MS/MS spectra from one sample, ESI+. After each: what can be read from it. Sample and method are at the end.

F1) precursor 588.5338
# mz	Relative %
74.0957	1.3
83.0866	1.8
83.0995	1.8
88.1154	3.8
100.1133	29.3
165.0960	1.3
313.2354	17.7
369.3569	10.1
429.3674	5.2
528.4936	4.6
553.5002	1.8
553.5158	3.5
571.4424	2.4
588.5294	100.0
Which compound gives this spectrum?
Composition C36H71NNaO3+; not identified further. Another ion of the same compound would help confirm this. RT 7.5 min.

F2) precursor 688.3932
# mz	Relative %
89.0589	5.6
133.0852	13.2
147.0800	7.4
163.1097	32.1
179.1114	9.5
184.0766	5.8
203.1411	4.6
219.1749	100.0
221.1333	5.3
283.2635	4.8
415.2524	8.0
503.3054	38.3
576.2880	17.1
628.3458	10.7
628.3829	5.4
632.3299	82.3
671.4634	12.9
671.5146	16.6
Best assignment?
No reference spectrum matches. No formula scored well. Neutral losses: C4H8 to 632.3299. Fragments with one fitting formula: 89.0589 C4H9O2+. RT 5.3 min.

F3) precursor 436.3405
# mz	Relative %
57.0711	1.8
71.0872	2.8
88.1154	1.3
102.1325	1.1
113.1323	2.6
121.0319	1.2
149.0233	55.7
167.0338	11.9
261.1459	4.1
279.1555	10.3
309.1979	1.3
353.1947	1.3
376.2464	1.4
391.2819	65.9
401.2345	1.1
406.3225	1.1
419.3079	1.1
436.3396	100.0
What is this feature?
Composition C26H46NO4+; not identified further. This scan alone may not settle the call. RT 8.0 min.

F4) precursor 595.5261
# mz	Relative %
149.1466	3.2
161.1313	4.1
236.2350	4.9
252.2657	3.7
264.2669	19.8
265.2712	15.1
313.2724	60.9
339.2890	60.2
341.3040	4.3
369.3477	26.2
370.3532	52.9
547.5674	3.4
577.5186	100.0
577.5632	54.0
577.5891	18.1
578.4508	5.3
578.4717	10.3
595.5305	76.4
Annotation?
Best ion formula, uncertain: C37H71O5+. RT 8.0 min.
Peak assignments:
  m/z 595.5305 C37H71O5+ (precursor)
  m/z 577.5186 C37H69O4+
  m/z 341.3040 C21H41O3+
  m/z 339.2890 C21H39O3+
  m/z 313.2724 C19H37O3+

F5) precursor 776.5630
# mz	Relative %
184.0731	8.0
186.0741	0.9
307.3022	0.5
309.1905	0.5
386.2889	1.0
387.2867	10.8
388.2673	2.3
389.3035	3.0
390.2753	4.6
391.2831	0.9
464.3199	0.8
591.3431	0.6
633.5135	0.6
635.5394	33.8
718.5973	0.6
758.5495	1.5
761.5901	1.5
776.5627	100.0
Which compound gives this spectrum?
Best ion formula, uncertain: C45H79NO7P+. This scan alone may not settle the call. Confidence 0.77. RT 6.7 min.
Peak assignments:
  m/z 776.5627 C45H79NO7P+ (precursor)
  m/z 758.5495 C45H77NO6P+
  m/z 635.5394 C43H71O3+
  m/z 390.2753 C20H41NO4P+
  m/z 389.3035 C25H41O3+
  m/z 184.0731 C5H15NO4P+

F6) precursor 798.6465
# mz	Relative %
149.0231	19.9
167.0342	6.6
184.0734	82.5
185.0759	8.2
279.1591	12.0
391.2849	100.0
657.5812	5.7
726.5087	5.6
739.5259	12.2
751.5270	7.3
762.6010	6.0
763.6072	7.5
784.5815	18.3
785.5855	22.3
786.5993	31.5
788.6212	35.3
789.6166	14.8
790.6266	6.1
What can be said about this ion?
Best ion formula, uncertain: C45H89N3O6P+. RT 7.4 min.

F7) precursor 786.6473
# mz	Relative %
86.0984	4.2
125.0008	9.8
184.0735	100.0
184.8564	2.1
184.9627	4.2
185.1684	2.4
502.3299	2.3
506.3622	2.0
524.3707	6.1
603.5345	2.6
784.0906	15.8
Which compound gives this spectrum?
Best ion formula, uncertain: C44H89N3O6P+. Another ion of the same compound would help confirm this. Confidence 0.51. RT 6.8 min.
Peak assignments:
  m/z 184.0735 C5H15NO4P+
  m/z 125.0008 C2H6O4P+

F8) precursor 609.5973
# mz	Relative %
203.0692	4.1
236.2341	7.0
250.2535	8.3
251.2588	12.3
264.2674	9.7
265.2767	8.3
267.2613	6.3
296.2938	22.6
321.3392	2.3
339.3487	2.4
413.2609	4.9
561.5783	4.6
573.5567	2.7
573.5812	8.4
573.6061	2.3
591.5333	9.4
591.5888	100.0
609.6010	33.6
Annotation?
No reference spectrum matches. Formula candidates: C43H77O+ (18% of fragment height). Neutral losses: H2O to 591.5888. RT 8.2 min.

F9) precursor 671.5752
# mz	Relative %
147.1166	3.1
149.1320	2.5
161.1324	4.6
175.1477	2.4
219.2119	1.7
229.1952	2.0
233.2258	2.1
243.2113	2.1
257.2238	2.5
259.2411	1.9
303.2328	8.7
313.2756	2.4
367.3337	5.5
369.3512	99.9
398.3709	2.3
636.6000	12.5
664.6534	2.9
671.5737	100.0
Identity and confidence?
Probably CE 20:5, C47H74O2, as [M+H]+. Confidence 0.72. RT 9.2 min.
Peak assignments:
  m/z 671.5737 C47H75O2+ (precursor)
  m/z 369.3512 C27H45+
  m/z 303.2328 C20H31O2+
  m/z 161.1324 C12H17+

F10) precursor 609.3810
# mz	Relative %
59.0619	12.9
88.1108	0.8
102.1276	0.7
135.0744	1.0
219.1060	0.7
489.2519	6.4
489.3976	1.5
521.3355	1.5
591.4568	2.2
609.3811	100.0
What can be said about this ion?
Best ion formula, uncertain: C36H54N2O4P+. Another ion of the same compound would help confirm this. RT 5.7 min.

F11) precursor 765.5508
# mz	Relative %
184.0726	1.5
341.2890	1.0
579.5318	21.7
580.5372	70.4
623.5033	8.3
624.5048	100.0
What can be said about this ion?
Best ion formula, uncertain: C40H79NO10P+. What was isolated is the M+1 isotope of that ion. RT 6.2 min.

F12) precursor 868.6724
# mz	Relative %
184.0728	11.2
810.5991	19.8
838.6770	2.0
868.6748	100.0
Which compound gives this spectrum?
Tentatively the lipid PC 40:0 (C48H96NO8P, [M+Na]+). Confidence 0.59. RT 8.3 min.
Peak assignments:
  m/z 868.6748 C48H96NNaO8P+ (precursor)
  m/z 810.5991 C44H86NNaO8P+

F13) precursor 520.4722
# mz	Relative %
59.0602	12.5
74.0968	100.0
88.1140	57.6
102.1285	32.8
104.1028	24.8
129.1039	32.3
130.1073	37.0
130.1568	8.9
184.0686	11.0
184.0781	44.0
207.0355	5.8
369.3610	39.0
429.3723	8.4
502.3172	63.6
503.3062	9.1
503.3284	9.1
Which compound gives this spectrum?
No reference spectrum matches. No formula scored well. Fragments with one fitting formula: 102.1285 C6H16N+, 74.0968 C4H12N+, 59.0602 C2H7N2+. RT 5.5 min.

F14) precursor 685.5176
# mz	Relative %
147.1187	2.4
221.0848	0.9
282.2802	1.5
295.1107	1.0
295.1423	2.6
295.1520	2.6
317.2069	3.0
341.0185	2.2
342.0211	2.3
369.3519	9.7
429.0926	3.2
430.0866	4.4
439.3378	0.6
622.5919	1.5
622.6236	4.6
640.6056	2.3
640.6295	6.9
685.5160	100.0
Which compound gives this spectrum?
Best ion formula, uncertain: C41H74KO5+. Another ion of the same compound would help confirm this. RT 8.2 min.

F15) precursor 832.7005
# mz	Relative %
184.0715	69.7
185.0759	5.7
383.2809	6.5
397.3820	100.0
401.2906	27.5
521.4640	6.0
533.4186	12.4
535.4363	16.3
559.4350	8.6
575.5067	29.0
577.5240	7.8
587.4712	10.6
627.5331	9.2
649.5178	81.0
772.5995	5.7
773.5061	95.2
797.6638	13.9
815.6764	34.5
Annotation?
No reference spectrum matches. No formula scored well. Neutral losses: NH3 to 815.6764, H2O + NH3 to 797.6638. RT 8.8 min.

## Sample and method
Organism or sample type: Rattus norvegicus
Sample metadata: method: RP LC-QTOF; material: plasma; strain: high responder to training (HRT); sex: Female; treatment: 8 weeks exercise training; time: 106 week of age
Dataset: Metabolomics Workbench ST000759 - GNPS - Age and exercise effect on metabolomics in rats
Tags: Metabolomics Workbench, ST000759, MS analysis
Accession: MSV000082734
